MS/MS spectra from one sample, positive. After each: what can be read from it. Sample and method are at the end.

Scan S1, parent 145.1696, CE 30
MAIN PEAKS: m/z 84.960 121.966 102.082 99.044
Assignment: Best ion formula, uncertain: C8H21N2+. Much of the strong signal is not assigned to this ion. Retention 19.0 min.

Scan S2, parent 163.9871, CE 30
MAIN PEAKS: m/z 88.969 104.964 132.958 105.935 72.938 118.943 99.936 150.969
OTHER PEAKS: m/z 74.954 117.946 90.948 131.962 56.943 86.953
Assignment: Likely inorganic or metal-containing ion. Confidence 0.80. Retention 19.0 min.

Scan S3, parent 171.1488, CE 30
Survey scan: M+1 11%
MAIN PEAKS: m/z 171.149 [precursor] 89.072 [C3H9N2O+]
OTHER PEAKS: m/z 72.045 [C3H6NO+] 112.966 83.086 [C6H11+] 92.050 111.969 110.957 157.018 55.055 74.932 93.058 158.017
Assignment: Tentatively 3-Cyclohexyl-1,1-dimethylurea, CN(C)C(=O)NC1CCCCC1 (C9H18N2O, [M+H]+). Confidence 0.65. Retention 19.0 min.
Possible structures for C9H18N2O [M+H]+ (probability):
3-Cyclohexyl-1,1-dimethylurea, CN(C)C(=O)NC1CCCCC1, p=0.65
something else, p=0.35

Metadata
Species: Homo sapiens
Instrument: Agilent 6545 QTOF
Preparation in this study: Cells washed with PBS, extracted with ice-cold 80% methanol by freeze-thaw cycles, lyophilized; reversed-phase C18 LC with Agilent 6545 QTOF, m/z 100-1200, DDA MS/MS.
Sample: extract: 80% methanol; material: breast cancer cells; genotype: control (empty vector); strain: MDA-MB-231; chromatography: Reversed phase; Agilent InfityLab Poroshell 120 SB-C18 (100 x 2.1mm, 2.7um)
Study: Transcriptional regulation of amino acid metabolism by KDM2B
